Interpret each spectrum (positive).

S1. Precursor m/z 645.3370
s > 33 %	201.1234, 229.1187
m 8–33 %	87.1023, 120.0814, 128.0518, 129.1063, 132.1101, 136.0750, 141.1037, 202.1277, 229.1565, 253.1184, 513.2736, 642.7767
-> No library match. No confident formula. By mass alone: 120.0814 C8H10N+. Possible markers: 120.0814 (phenylalanine immonium). RT 291 s.

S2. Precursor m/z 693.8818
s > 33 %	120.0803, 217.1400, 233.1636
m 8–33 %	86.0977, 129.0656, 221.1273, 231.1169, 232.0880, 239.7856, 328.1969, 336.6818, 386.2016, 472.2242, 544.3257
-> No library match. No confident formula. By mass alone: 129.0656 C5H9N2O2+, 120.0803 C8H10N+. Possible markers: 120.0803 (phenylalanine immonium). RT 315 s.

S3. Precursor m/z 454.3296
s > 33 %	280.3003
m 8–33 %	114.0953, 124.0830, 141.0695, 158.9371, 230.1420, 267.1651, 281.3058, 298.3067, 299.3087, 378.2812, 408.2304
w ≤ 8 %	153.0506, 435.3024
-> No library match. No confident formula. By mass alone: 141.0695 C11H9+. RT 423 s.

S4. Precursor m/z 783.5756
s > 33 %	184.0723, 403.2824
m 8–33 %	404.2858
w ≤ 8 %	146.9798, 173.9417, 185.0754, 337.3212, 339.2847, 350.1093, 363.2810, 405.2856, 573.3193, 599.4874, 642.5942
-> Tentative composition C44H81NO8P+. What was isolated is the M+1 isotope of that ion. Estimated probability 0.50. RT 489 s.

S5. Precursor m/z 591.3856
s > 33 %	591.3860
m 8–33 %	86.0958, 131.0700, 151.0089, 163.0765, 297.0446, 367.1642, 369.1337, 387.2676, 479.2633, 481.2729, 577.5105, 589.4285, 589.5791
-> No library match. No confident formula. By mass alone: 86.0958 C5H12N+. Possible markers: 86.0958 (leucine or isoleucine immonium). RT 576 s.

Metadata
Organism or sample type: Homo sapiens
MS platform: maXis
This injection: method: C18 reversed-phase, positive ESI, maXis qTOF; material: sputum
Data set: Cross Sectional CF Sputum Samples
